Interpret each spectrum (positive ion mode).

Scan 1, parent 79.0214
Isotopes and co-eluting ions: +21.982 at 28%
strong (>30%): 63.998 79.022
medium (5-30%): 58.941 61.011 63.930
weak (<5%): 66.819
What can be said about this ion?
Likely Dimethyl sulfoxide, C[S+](C)[O-] or a close isomer (C2H6OS, [M+H]+). RT = 6.7 min Energy setting: 35.
Chance of each structure for C2H6OS [M+H]+: Dimethyl sulfoxide, C[S+](C)[O-] (38%); 2-Mercaptoethanol, OCCS (11%); 1-sulfanylethanol, CC(O)S (4%); methylsulfanylmethanol, CSCO (3%); other (44%)
Annotated peaks: m/z 61.011 C2H5S+; m/z 79.022 C2H7OS+ precursor

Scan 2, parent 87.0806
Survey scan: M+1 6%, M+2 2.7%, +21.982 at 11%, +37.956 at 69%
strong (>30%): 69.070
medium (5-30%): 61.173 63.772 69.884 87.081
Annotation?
The ion is C5H11O+. This scan alone may not settle the call. RT = 6.7 min Energy setting: 35.
Chance of each structure for C5H10O [M+H]+: Cyclopentanol, OC1CCCC1 (13%); 2-methyl-3-buten-2-ol, C=CC(C)(C)O (6%); 2-Methyltetrahydrofuran, CC1CCCO1 (3%); other (78%)
Annotated peaks: m/z 69.070 C5H9+; m/z 87.081 C5H11O+ precursor

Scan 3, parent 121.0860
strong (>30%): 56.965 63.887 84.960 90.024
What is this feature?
Ion formula probably C5H13O3+. Much of the strong signal is not assigned to this ion. The spectrum may be mixed. RT = 6.7 min Energy setting: 35.

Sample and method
Species: Vibrio cholerae
Instrument: Thermo Fusion Orbitrap
Study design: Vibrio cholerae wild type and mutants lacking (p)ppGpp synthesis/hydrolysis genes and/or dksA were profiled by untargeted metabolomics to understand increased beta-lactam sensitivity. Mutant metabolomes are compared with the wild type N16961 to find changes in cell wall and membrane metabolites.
This injection: method: rp pos; strain: N16961 background; material: bacterial cells; sample source: Bacterial origin; factor: mutanat
Project: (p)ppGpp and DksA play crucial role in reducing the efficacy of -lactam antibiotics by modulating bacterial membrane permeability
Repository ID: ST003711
